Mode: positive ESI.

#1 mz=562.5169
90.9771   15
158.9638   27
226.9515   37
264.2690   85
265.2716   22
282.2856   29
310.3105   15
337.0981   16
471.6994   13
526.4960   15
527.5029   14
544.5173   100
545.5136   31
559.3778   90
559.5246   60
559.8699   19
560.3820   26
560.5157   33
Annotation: Best ion formula, uncertain: C36H68NO3+. A better scan would help confirm this. Much of the strong signal is not assigned to this ion. RT = 9.4 min

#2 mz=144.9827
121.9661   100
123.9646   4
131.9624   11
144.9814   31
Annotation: Reads as inorganic or metal-containing ion. RT = 9.3 min

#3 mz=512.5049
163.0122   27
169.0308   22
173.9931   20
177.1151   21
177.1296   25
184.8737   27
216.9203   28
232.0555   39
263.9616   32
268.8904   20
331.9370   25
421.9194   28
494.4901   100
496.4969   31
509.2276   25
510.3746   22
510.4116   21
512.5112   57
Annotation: Not annotated. RT = 9.4 min

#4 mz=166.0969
84.0452   2
123.0897   2
124.0868   62 "C6H10N3+ (C2H2O lost)"
125.0811   8
149.0710   2
166.0975   100 "C8H12N3O+ (precursor)"
Annotation: Ion C8H12N3O+, likely [M+H]+ of C8H11N3O; structure open. A better scan would help confirm this. RT = 9.5 min.
Possible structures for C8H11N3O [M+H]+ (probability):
  N-(2,5-dimethylpyrimidin-4-yl)acetamide, CC(=O)Nc1nc(C)ncc1C (in silico) 0.07
  CC(=O)Nc1cnc(C)nc1C (in silico) 0.03
  CC(=O)Nc1nc(C)cnc1C (in silico) 0.03
  other 0.87

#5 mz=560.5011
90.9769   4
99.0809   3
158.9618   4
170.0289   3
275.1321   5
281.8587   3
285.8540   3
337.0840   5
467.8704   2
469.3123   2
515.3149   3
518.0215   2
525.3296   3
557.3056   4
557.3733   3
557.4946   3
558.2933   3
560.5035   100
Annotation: Best ion formula, uncertain: C36H66NO3+. A better scan would help confirm this. RT = 9.7 min

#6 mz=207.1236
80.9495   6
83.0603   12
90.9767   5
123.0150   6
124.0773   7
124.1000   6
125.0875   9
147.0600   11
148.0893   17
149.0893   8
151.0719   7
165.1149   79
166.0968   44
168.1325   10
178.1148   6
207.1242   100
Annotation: Ion formula C10H15N4O+; adduct and structure open. A better scan would help confirm this. RT = 9.5 min

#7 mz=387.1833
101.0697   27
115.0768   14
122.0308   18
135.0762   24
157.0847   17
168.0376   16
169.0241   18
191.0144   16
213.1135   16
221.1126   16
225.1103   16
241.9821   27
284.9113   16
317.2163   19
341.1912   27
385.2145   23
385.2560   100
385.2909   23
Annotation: By mass alone: 101.0697 C4H9N2O+. RT = 9.8 min

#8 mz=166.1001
84.0448   4 "C4H6NO+ (C4H6N2 lost)"
107.0597   3 "C6H7N2+ (C2H5NO lost)"
123.0904   2
124.0876   71 "C6H10N3+ (C2H2O lost)"
125.0715   3
148.0870   2
149.0678   2
166.0978   100 "C8H12N3O+ (precursor)"
Annotation: Ion C8H12N3O+, likely [M+H]+ of C8H11N3O; structure open. RT = 9.8 min.
Possible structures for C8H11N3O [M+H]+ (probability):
  CC(=O)Nc1ccc(C)c(N)n1 (in silico) 0.08
  N-(2,4-diaminophenyl)acetamide, CC(=O)Nc1ccc(N)cc1N 0.08
  CC(=O)Nc1nc(N)ccc1C (in silico) 0.04
  CC(=O)Nc1cc(C)cc(N)n1 (in silico) 0.04
  other 0.76

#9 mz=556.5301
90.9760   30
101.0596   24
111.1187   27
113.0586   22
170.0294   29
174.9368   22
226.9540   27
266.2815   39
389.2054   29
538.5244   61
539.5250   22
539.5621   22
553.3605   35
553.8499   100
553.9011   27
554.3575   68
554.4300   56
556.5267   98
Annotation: Best ion formula, uncertain: C34H70NO4+. Much of the strong signal is not assigned to this ion. RT = 9.7 min

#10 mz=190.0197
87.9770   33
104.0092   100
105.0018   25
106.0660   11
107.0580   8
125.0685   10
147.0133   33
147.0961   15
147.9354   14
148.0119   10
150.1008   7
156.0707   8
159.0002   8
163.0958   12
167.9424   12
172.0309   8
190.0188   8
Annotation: Neutral losses: HNCO to 147.0133. RT = 9.6 min

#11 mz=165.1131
82.0281   4
83.0617   8 "C4H7N2+ (C4H6N2 lost)"
84.0442   10
107.0580   7
121.0739   5
124.0860   100 "C6H10N3+ (C2H3N lost)"
125.0700   9
138.1048   4
148.0858   30 "C8H10N3+ (NH3 lost)"
149.0796   4
Annotation: Best ion formula, uncertain: C8H13N4+. A better scan would help confirm this. RT = 9.7 min

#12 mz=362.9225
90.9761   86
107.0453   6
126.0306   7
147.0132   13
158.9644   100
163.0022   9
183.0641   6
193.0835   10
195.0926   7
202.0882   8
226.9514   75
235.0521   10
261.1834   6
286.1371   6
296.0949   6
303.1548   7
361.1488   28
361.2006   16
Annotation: Reads as inorganic or metal-containing ion. RT = 9.6 min

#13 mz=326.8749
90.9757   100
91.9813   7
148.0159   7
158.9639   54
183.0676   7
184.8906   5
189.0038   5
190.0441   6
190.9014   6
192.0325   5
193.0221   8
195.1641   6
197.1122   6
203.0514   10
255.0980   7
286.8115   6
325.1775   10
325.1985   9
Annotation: Likely salt cluster ion: C2H4O4Cl2F3Na3K+. A better scan would help confirm this. RT = 9.4 min

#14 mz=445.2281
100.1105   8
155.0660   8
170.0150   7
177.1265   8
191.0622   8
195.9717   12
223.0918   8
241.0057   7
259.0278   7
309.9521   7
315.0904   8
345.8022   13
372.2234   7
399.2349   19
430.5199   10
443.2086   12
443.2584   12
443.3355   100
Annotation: Unassigned. RT = 9.5 min

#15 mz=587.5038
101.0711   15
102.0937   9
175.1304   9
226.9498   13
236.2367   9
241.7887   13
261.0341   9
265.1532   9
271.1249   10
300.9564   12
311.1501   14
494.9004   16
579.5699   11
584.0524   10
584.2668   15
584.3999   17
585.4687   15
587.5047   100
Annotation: Best ion formula, uncertain: C36H68NaO4+. A better scan would help confirm this. RT = 9.5 min

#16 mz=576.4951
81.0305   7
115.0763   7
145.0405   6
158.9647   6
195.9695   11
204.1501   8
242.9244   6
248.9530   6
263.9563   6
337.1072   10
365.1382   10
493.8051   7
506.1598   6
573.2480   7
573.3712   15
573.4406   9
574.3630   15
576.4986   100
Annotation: Ion formula C34H67NNaO4+; adduct and structure open. This ion alone may not settle the call. RT = 9.4 min

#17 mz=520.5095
252.2664   8
264.2691   100 "C18H34N+"
265.2717   22
282.2805   17 "C18H36NO+"
502.4966   6 "C34H64NO+ (H2O lost)"
517.3352   4
520.5071   42 "C34H66NO2+ (precursor)"
Annotation: Ion formula C34H66NO2+; adduct and structure open. Class: Sphingolipids. A better scan would help confirm this. RT = 9.8 min

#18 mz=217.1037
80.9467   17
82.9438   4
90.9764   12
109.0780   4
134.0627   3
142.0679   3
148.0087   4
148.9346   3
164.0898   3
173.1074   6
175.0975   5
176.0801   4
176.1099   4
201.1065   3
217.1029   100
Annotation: Reads as inorganic or metal-containing ion. A better scan would help confirm this. RT = 9.3 min

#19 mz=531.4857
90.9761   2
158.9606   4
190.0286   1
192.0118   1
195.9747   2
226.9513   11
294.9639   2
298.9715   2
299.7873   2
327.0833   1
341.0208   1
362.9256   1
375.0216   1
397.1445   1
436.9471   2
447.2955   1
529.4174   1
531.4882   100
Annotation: Ion formula C32H64N2NaO2+; adduct and structure open. This ion alone may not settle the call. RT = 9.6 min

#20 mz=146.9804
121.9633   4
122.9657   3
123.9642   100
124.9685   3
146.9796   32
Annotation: Reads as inorganic or metal-containing ion. RT = 9.4 min

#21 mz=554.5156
80.9484   11
87.0437   10 "C4H7O2+"
198.2243   9
216.9207   15
226.9500   12
252.2693   11 "C17H34N+"
253.2691   14
264.2685   100 "C18H34N+"
265.2711   27
282.2816   24 "C18H36NO+"
284.8110   11
518.4905   26 "C34H64NO2+ (2 H2O lost)"
519.5056   21
536.5048   71 "C34H66NO3+ (H2O lost)"
537.5116   25
538.5187   11
551.5905   14
551.6359   32
Annotation: Ion C34H68NO4+, likely [M+H]+ of C34H67NO4; structure open. A better scan would help confirm this. RT = 9.4 min

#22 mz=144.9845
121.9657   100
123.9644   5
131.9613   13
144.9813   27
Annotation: Best ion formula, uncertain: C5H2N2NaS+. A better scan would help confirm this. Much of the strong signal is not assigned to this ion. RT = 9.3 min

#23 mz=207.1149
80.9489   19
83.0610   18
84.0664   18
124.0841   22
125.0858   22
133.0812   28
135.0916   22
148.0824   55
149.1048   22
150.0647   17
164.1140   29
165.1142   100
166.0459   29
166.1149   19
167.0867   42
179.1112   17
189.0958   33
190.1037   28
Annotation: By mass alone: 83.0610 C4H7N2+. RT = 9.8 min

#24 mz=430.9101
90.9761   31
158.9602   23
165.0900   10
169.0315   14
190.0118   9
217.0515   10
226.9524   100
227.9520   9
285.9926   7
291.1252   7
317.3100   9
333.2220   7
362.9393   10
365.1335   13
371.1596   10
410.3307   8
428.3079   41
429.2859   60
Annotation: Reads as inorganic or metal-containing ion. A better scan would help confirm this. RT = 9.5 min

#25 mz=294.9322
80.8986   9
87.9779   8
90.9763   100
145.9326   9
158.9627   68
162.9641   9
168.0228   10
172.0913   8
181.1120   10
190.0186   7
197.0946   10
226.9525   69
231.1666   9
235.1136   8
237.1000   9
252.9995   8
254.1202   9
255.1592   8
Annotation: Reads as inorganic or metal-containing ion. A better scan would help confirm this. RT = 9.4 min

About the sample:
Organism: Homo sapiens
Mass spectrometer: impact
Study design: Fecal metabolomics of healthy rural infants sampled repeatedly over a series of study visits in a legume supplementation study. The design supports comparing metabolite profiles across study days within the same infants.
Sample: time: day 12; extract: ethanol-water (9:1); material: feces; method: C18 reverse phase, ESI positive, Maxis Impact HD; clinical group: healthy
Study: Malawi Legume Study
MassIVE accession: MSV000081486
